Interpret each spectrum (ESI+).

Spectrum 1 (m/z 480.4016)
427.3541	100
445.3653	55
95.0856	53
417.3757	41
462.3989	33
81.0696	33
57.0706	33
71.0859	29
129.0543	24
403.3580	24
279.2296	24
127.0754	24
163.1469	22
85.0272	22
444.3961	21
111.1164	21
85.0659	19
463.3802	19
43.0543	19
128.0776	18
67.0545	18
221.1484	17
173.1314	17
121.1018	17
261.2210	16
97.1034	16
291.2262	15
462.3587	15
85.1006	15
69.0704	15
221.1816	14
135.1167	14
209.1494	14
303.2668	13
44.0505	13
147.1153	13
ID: Tentative formulas, best first: C29H54NO4+ (81% of fragment height). Assuming C29H54NO4+: fragments: 463.3802 C29H51O4+, 445.3653 C29H49O3+, 427.3541 C29H47O2+, 403.3580 C27H47O2+, 303.2668 C21H35O+, 279.2296 C18H31O2+, 261.2210 C18H29O+, 173.1314 C13H17+, 163.1469 C12H19+, 147.1153 C11H15+, 135.1167 C10H15+, 129.0543 C6H9O3+, 127.0754 C7H11O2+, 121.1018 C9H13+, 111.1164 C8H15+, 95.0856 C7H11+, 85.1006 C6H13+, 85.0659 C5H9O+, 85.0272 C4H5O2+, 81.0696 C6H9+, 71.0859 C5H11+, 69.0704 C5H9+, 67.0545 C5H7+, 57.0706 C4H9+, 44.0505 C2H6N+, 43.0543 C3H7+. Precursor loses H2O + NH3 to 445.3653.

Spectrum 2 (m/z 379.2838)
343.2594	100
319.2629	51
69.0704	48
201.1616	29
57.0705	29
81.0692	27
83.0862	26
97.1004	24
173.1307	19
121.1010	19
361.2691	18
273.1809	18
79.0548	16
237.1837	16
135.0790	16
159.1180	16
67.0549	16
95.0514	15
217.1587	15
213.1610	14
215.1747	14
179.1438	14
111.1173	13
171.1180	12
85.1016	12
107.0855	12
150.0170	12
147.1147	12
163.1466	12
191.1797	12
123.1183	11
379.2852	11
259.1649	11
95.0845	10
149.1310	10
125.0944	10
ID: Composition C23H39O4+; not identified further.
Assigned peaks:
- 379.2852 = C23H39O4+ precursor
- 319.2629 = C21H35O2+ loss of C2H4O2
- 237.1837 = C15H25O2+
- 217.1587 = C15H21O+
- 191.1797 = C14H23+
- 179.1438 = C12H19O+
- 173.1307 = C13H17+
- 163.1466 = C12H19+
- 149.1310 = C11H17+
- 135.0790 = C9H11O+
- 121.1010 = C9H13+
- 111.1173 = C8H15+
- 107.0855 = C8H11+
- 97.1004 = C7H13+
- 95.0845 = C7H11+
- 85.1016 = C6H13+
- 83.0862 = C6H11+
- 81.0692 = C6H9+
- 79.0548 = C6H7+
- 69.0704 = C5H9+
- 67.0549 = C5H7+
- 57.0705 = C4H9+
Possible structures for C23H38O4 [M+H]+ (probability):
- Meteneprost, C=C1CC(O)C(C=CC(O)C(C)(C)CCCC)C1CC=CCCCC(=O)O: 0.12
- not listed: 0.88

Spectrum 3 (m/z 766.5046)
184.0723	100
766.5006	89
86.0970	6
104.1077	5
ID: Tentatively the lipid PC 34:6;O (C42H72NO9P, [M+H]+).
Assigned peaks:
- 766.5006 = C42H73NO9P+ precursor
- 184.0723 = C5H15NO4P+
- 104.1077 = C5H14NO+
- 86.0970 = C5H12N+

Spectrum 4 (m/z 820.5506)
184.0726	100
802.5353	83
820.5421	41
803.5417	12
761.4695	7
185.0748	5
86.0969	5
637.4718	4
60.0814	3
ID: Ion C46H79NO9P+, likely [M+H]+ of C46H78NO9P; structure open. Likely class: Glycerophospholipids.
Assigned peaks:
- 820.5421 = C46H79NO9P+ precursor
- 802.5353 = C46H77NO8P+ loss of H2O
- 761.4695 = C43H70O9P+ loss of C3H9N
- 184.0726 = C5H15NO4P+
- 86.0969 = C5H12N+

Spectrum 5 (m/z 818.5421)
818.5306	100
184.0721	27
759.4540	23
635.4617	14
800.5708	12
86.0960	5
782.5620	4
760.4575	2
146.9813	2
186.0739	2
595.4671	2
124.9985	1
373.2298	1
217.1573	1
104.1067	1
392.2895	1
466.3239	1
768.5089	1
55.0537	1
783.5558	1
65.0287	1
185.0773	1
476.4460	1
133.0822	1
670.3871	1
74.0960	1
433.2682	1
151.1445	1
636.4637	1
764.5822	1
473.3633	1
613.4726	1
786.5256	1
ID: Precursor loses HCl to 782.5620. By mass alone: 86.0960 C5H12N+.

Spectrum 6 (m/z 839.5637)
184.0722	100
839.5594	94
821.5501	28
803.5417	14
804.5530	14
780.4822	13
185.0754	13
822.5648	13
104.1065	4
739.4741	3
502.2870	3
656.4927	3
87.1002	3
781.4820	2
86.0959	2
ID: Precursor loses H2O to 821.5501, 2 H2O to 803.5417.

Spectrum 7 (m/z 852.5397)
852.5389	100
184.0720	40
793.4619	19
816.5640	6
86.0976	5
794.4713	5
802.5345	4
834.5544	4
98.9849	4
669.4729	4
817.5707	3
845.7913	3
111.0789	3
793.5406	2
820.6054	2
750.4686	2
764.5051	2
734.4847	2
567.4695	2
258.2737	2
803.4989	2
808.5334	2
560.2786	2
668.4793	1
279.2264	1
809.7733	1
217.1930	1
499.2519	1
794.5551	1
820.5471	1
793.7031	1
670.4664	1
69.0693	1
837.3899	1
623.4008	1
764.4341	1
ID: Ion C46H79NO11P+, likely [M+H]+ of C46H78NO11P; structure open.
Assigned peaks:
- 852.5389 = C46H79NO11P+ precursor
- 793.4619 = C43H70O11P+ loss of C3H9N
- 750.4686 = C41H69NO9P+
- 184.0720 = C5H15NO4P+
- 98.9849 = H4O4P+

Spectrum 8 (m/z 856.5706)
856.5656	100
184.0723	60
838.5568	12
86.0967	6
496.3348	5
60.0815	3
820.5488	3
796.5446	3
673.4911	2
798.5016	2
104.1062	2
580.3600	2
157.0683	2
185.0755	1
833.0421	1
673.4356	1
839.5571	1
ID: Ion formula probably C46H83NO11P+.
Assigned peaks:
- 856.5656 = C46H83NO11P+ precursor
- 838.5568 = C46H81NO10P+ loss of H2O
- 820.5488 = C46H79NO9P+ loss of 2 H2O
- 796.5446 = C44H79NO9P+ loss of C2H4O2
- 496.3348 = C24H51NO7P+
- 184.0723 = C5H15NO4P+
- 86.0967 = C5H12N+
- 60.0815 = C3H10N+

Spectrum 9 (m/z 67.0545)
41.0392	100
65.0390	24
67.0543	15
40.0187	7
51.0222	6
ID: Ion formula probably C5H7+.
Assigned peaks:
- 67.0543 = C5H7+ precursor
- 51.0222 = C4H3+ loss of CH4
- 41.0392 = C3H5+ loss of C2H2

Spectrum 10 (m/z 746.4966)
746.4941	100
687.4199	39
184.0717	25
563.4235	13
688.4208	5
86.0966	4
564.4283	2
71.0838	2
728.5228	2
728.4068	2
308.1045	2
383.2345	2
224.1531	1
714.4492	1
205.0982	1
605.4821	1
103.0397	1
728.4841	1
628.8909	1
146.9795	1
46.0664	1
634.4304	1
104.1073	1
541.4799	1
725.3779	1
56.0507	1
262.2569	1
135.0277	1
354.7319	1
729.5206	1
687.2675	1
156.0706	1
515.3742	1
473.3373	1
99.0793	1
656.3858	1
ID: Tentative formulas, best first: C46H68NO7+ (77% of fragment height). Precursor loses C3H9N to 687.4199. By mass alone: 86.0966 C5H12N+.

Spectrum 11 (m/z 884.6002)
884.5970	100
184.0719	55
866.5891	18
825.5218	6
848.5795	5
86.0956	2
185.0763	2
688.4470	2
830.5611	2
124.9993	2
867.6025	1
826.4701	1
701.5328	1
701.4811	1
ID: Ion C48H87NO11P+, likely [M+H]+ of C48H86NO11P; structure open. Likely class: Glycerophospholipids.
Assigned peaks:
- 884.5970 = C48H87NO11P+ precursor
- 866.5891 = C48H85NO10P+ loss of H2O
- 848.5795 = C48H83NO9P+ loss of 2 H2O
- 825.5218 = C45H78O11P+ loss of C3H9N
- 184.0719 = C5H15NO4P+

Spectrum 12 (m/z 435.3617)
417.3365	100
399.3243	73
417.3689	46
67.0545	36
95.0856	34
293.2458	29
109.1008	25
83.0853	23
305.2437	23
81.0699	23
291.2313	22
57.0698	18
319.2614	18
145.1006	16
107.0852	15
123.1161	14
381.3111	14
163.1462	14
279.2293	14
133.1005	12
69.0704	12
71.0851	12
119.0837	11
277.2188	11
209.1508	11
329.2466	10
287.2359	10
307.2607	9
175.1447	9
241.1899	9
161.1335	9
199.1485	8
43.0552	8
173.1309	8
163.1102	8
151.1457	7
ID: By mass alone: 145.1006 C11H13+, 133.1005 C10H13+, 109.1008 C8H13+, 107.0852 C8H11+, 95.0856 C7H11+, 83.0853 C6H11+, 81.0699 C6H9+, 71.0851 C5H11+, 69.0704 C5H9+, 67.0545 C5H7+, 57.0698 C4H9+, 43.0552 C3H7+.

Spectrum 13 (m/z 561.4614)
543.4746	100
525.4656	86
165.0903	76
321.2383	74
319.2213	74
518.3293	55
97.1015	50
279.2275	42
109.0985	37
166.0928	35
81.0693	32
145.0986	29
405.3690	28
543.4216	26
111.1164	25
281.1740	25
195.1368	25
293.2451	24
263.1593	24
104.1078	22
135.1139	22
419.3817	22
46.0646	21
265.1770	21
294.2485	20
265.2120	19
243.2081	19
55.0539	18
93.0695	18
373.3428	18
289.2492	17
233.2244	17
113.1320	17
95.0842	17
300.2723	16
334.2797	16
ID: By mass alone: 113.1320 C8H17+, 111.1164 C8H15+, 104.1078 C5H14NO+, 97.1015 C7H13+, 93.0695 C7H9+, 81.0693 C6H9+, 55.0539 C4H7+, 46.0646 C2H8N+. Possible markers: 104.1078 (choline).

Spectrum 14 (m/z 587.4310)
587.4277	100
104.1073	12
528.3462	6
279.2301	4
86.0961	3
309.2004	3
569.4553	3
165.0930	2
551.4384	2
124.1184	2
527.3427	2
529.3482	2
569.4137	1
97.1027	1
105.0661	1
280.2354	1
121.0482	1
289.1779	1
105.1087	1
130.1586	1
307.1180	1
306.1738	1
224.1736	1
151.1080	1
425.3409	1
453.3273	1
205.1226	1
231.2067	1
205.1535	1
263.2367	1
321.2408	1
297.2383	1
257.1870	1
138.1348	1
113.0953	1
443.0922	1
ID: By mass alone: 130.1586 C8H20N+, 104.1073 C5H14NO+, 86.0961 C5H12N+. Possible markers: 104.1073 (choline), 86.0961 (leucine or isoleucine immonium).

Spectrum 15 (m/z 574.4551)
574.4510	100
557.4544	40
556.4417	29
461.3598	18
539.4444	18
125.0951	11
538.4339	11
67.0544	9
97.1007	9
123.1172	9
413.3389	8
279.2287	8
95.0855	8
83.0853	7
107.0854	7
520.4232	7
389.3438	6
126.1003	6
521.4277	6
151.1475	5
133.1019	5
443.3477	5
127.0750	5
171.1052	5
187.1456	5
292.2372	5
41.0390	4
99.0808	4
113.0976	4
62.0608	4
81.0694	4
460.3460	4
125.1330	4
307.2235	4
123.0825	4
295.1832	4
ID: Tentative formulas, best first: C34H60N3O4+ (92% of fragment height). If right, neutral C34H59N3O4, [M+H]+. Assuming C34H60N3O4+: assigned ions: 556.4417 C34H58N3O3+, 538.4339 C34H56N3O2+, 521.4277 C31H57N2O4+, 520.4232 C34H54N3O+, 461.3598 C29H49O4+, 443.3477 C29H47O3+, 292.2372 C17H30N3O+, 279.2287 C13H31N2O4+, 151.1475 C11H19+, 133.1019 C10H13+, 127.0750 C7H11O2+, 125.1330 C9H17+, 125.0951 C8H13O+, 123.1172 C9H15+, 107.0854 C8H11+, 99.0808 C6H11O+, 97.1007 C7H13+, 95.0855 C7H11+, 83.0853 C6H11+, 81.0694 C6H9+, 67.0544 C5H7+, 62.0608 C2H8NO+, 41.0390 C3H5+. Precursor loses H2O to 556.4417, 2 H2O to 538.4339, 3 H2O to 520.4232.

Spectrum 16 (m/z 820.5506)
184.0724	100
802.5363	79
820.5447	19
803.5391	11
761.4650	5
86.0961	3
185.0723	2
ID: Ion C46H79NO9P+, likely [M+H]+ of C46H78NO9P; structure open. Likely class: Glycerophospholipids.
Assigned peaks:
- 820.5447 = C46H79NO9P+ precursor
- 802.5363 = C46H77NO8P+ loss of H2O
- 184.0724 = C5H15NO4P+

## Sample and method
Sample origin: Homo sapiens
Instrument: 6545 Q-TOF LC/MS
Study: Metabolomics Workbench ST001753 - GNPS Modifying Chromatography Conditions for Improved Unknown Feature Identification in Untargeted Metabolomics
Tags: GNPS
